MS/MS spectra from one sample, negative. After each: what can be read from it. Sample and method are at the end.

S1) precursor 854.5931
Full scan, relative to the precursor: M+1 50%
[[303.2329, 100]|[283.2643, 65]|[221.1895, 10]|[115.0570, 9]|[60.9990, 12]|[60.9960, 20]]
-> C47H85NO10P-; most likely C46H84NO8P as [M+HCOO]-. No structure assigned. Class: Glycerophospholipids. Retention time: 631 s.
Annotated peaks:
  m/z 303.2329 C20H31O2-
  m/z 283.2643 C18H35O2-

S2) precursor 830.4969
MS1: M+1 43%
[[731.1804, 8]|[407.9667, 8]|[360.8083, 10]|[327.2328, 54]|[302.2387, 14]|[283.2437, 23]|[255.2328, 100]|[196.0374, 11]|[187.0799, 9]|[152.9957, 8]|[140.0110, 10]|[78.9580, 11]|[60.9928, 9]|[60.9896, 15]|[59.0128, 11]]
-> Likely the lipid PE 38:6 (C43H74NO8P, [M-H+HCOONa]-). This ion alone may not settle the call. Retention time: 575 s.
Annotated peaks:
  m/z 283.2437 C21H31-
  m/z 255.2328 C16H31O2-
  m/z 196.0374 C9H8O5-•
  m/z 60.9928 CHO3-

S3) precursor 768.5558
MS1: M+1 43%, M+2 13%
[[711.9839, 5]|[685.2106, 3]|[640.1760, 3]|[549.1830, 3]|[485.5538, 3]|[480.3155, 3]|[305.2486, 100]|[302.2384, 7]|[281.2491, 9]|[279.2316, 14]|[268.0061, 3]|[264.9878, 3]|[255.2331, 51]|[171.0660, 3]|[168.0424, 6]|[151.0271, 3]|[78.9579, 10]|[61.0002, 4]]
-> [M-H]- of PE 38:3, C43H80NO8P. A better scan would help confirm this. Retention time: 600 s.
Annotated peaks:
  m/z 305.2486 C20H33O2-
  m/z 281.2491 C18H33O2-
  m/z 255.2331 C16H31O2-

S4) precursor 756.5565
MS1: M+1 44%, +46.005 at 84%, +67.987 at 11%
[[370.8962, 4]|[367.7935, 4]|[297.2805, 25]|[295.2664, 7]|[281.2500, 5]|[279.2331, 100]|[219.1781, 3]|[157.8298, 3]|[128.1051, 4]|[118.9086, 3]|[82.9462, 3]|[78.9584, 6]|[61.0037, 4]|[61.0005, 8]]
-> Likely the lipid PC 34:2 (C42H80NO8P, [M-H]-). This ion alone may not settle the call. Retention time: 661 s.
Annotated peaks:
  m/z 297.2805 C19H37O2-
  m/z 295.2664 C19H35O2-
  m/z 281.2500 C18H33O2-
  m/z 279.2331 C18H31O2-
  m/z 78.9584 O3P-

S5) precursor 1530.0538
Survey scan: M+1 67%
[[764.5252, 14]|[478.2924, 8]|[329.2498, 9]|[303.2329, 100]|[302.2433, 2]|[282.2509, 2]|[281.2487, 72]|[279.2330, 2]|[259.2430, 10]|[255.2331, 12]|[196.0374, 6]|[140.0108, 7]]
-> [2M-H]- of PE 38:5, C43H76NO8P. This ion alone may not settle the call. Retention time: 594 s.
Annotated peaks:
  m/z 303.2329 C20H31O2-
  m/z 281.2487 C18H33O2-
  m/z 259.2430 C19H31-
  m/z 255.2331 C16H31O2-

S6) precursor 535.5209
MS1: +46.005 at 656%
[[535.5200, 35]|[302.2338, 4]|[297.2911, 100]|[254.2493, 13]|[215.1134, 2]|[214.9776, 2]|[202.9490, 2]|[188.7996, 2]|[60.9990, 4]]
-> Best ion formula, uncertain: C34H67N2O2-. This ion alone may not settle the call. Retention time: 645 s.
Annotated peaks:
  m/z 535.5200 precursor
  m/z 297.2911 C18H37N2O-
  m/z 254.2493 C16H32NO-

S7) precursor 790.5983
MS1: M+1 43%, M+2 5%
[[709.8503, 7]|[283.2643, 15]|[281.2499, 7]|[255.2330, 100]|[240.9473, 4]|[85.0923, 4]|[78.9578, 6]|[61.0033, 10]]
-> Likely the lipid PE O-36:1 (C41H82NO7P, [M+CH3COO]-). This ion alone may not settle the call. Retention time: 652 s.
Annotated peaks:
  m/z 283.2643 C18H35O2-
  m/z 281.2499 C18H33O2-
  m/z 255.2330 C16H31O2-

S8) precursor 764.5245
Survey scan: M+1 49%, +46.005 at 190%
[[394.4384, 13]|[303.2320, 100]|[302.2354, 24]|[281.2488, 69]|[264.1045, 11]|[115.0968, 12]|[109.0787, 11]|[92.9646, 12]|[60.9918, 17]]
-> The ion is C43H75NO8P-. A better scan would help confirm this. Retention time: 600 s.

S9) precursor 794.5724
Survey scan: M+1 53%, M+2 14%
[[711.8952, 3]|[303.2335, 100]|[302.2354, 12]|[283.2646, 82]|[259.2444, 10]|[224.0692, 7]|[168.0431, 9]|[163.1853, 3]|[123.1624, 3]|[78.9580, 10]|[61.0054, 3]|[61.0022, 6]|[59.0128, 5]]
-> C45H81NO8P-; most likely C45H82NO8P as [M-H]-. No structure assigned. Class: Glycerophospholipids. Retention time: 624 s.
Annotated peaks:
  m/z 303.2335 C20H31O2-
  m/z 302.2354 C16H32NO4-
  m/z 283.2646 C18H35O2-
  m/z 259.2444 C19H31-
  m/z 224.0692 C7H15NO5P-
  m/z 168.0431 C4H11NO4P-
Structure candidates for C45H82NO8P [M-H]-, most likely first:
  PE-NMe2(18:0/20:4(5Z,8Z,11Z,14Z)), CCCCCC=CCC=CCC=CCC=CCCCC(=O)OC(COC(=O)CCCCCCCCCCCCCCCCC)COP(=O)(O)OCCN(C)C, p=0.30
  PE-NMe2(20:4(8Z,11Z,14Z,17Z)/18:0), CCC=CCC=CCC=CCC=CCCCCCCC(=O)OCC(COP(=O)(O)OCCN(C)C)OC(=O)CCCCCCCCCCCCCCCCC, p=0.10
  none of these, p=0.60

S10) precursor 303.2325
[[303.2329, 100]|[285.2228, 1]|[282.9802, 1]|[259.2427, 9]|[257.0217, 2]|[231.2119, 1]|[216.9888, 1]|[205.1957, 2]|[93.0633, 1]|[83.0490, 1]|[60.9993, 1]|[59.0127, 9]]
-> Best ion formula, uncertain: C20H31O2-. Possibly formed in the source. Retention time: 595 s.

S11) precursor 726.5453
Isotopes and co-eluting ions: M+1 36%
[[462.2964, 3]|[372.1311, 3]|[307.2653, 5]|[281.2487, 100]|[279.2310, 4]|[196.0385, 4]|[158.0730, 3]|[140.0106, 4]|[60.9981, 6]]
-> C41H77NO7P-; most likely C41H78NO7P as [M-H]-. No structure assigned. Class: Glycerophospholipids. Retention time: 662 s.
Annotated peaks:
  m/z 307.2653 C20H35O2-
  m/z 281.2487 C18H33O2-
  m/z 196.0385 C5H11NO5P-

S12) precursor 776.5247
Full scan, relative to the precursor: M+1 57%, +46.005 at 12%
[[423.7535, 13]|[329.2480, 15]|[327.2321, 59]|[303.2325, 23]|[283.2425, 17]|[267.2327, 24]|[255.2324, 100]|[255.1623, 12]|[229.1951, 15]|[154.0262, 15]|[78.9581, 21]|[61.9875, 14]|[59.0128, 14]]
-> Best ion formula, uncertain: C44H75NO8P-. This spectrum alone may not be enough to confirm it. Retention time: 574 s.

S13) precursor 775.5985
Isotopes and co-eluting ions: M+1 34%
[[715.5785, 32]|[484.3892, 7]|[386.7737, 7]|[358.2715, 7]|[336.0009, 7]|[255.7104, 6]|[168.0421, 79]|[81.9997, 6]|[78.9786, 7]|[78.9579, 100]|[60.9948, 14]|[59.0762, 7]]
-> Best ion formula, uncertain: C42H84N2O8P-. This ion alone may not settle the call. Retention time: 630 s.

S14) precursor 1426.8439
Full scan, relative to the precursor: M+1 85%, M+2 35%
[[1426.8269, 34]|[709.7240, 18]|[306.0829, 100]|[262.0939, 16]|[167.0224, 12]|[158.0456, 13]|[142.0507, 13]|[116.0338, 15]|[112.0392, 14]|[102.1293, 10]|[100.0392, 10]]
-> C69H124N3O27-; most likely C69H125N3O27 as [M-H]-. No structure assigned. Class: Sphingolipids. A better scan would help confirm this. Retention time: 621 s.
Annotated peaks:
  m/z 306.0829 C11H16NO9-
  m/z 262.0939 C10H16NO7-
  m/z 167.0224 C7H5NO4-•
  m/z 158.0456 C6H8NO4-
  m/z 142.0507 C6H8NO3-
  m/z 102.1293 C6H16N-
Structure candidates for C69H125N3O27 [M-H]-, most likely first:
  CCCCCCCCCCCCCC=CC(O)C(COC1OC(CO)C(OC2OC(CO)C(OC3OC(CO)C(O)C(O)C3NC(C)=O)C(OC3(C(=O)O)CC(O)C(NC(=O)CO)C(C(O)C(O)CO)O3)C2O)C(O)C1O)NC(=O)CCCCCCCCCCCCCCCCCCC, p=0.21
  none of these, p=0.79

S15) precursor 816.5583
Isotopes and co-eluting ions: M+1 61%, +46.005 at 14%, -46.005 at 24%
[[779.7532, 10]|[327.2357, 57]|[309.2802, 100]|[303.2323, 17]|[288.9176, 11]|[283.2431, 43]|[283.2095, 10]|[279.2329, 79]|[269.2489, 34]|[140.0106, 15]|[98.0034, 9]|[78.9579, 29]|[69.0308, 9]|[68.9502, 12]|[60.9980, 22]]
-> The ion is C47H79NO8P-. Class: Glycerophospholipids. A better scan would help confirm this. Retention time: 621 s.
Annotated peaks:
  m/z 309.2802 C20H37O2-
  m/z 283.2431 C21H31-
  m/z 279.2329 C18H31O2-
  m/z 269.2489 C17H33O2-

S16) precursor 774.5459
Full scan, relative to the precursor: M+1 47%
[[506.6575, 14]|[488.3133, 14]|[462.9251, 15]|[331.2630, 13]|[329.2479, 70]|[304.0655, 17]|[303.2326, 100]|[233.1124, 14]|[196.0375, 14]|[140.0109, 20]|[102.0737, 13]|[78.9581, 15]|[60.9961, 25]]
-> The ion is C45H77NO7P-. Retention time: 622 s.

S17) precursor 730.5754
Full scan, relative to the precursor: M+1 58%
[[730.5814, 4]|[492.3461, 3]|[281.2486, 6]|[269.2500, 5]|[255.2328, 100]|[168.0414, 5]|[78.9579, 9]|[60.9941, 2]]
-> C41H81NO7P-; most likely C41H82NO7P as [M-H]-. No structure assigned. Class: Glycerophospholipids. Retention time: 652 s.
Annotated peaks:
  m/z 730.5814 precursor
  m/z 281.2486 C18H33O2-
  m/z 269.2500 C17H33O2-
  m/z 255.2328 C16H31O2-

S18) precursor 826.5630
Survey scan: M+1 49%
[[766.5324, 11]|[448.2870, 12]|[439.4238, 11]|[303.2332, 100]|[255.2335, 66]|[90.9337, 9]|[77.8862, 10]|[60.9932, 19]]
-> C45H81NO10P-; most likely C44H80NO8P as [M+HCOO]-. No structure assigned. Class: Glycerophospholipids. Retention time: 586 s.
Annotated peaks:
  m/z 303.2332 C20H31O2-
  m/z 255.2335 C16H31O2-
  m/z 60.9932 CHO3-

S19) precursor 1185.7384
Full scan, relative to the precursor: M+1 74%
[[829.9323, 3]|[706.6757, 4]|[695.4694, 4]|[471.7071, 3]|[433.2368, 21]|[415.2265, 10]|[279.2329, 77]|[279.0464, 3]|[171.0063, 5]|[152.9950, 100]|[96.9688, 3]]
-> C63H111O16P2-; most likely C63H112O16P2 as [M-H]-. No structure assigned. Retention time: 669 s.

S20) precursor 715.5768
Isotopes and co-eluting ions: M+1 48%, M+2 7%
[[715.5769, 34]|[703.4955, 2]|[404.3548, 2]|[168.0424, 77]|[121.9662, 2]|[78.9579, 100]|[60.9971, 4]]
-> The ion is C40H80N2O6P-. A better scan would help confirm this. Retention time: 631 s.

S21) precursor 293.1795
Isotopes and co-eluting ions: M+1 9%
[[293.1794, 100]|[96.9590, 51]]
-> C14H29O4S-; most likely C14H30O4S as [M-H]-. No structure assigned. Retention time: 572 s.

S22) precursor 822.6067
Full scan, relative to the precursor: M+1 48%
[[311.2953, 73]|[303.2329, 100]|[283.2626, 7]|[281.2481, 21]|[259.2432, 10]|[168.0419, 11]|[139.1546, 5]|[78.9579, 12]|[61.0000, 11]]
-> Best ion formula, uncertain: C47H85NO8P-. This ion alone may not settle the call. Retention time: 668 s.
Annotated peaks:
  m/z 311.2953 C20H39O2-
  m/z 303.2329 C20H31O2-
  m/z 259.2432 C19H31-

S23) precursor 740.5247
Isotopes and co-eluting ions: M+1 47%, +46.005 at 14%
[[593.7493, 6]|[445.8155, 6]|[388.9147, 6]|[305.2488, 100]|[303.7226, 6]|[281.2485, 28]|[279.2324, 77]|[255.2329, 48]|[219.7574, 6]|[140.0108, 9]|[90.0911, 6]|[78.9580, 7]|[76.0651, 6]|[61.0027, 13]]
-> C41H75NO8P-; most likely C41H76NO8P as [M-H]-. No structure assigned. Class: Glycerophospholipids. A better scan would help confirm this. Retention time: 613 s.
Annotated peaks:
  m/z 305.2488 C20H33O2-
  m/z 281.2485 C18H33O2-
  m/z 255.2329 C16H31O2-

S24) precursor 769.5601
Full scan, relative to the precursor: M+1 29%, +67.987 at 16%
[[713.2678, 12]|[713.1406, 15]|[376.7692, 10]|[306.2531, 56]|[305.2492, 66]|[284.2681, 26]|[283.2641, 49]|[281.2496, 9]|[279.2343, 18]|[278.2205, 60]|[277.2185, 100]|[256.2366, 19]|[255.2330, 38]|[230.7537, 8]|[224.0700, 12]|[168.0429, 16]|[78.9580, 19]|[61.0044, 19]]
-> Tentatively PE-NMe2(16:0/20:3(5Z,8Z,11Z)), CCCCCCCCC=CCC=CCC=CCCCC(=O)OC(COC(=O)CCCCCCCCCCCCCCC)COP(=O)(O)OCCN(C)C or a related isomer (C43H80NO8P, [M-H]-). Class: Glycerophospholipids. The selected precursor is its M+1 isotope peak. Retention time: 611 s.

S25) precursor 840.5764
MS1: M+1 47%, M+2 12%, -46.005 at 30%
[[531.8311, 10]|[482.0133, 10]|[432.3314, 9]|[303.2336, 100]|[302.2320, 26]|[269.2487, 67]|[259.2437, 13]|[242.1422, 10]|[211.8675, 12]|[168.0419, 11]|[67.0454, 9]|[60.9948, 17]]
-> Best ion formula, uncertain: C46H83NO10P-. Class: Glycerophospholipids. This ion alone may not settle the call. Retention time: 608 s.
Annotated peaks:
  m/z 303.2336 C20H31O2-
  m/z 269.2487 C17H33O2-
  m/z 259.2437 C19H31-

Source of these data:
Organism: Mus musculus
Instrument: Thermo Q Exactive HF-X Orbitrap
Study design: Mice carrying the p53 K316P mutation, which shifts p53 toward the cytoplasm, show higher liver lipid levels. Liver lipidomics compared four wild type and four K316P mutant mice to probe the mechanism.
Strain: C57BL/6J
Material: liver
Extract: water/methanol/MTBE liquid-liquid partition
Method: reversed phase C18 lipidomics, positive/negative switching
Genotype: p53 K316P mutant
Project: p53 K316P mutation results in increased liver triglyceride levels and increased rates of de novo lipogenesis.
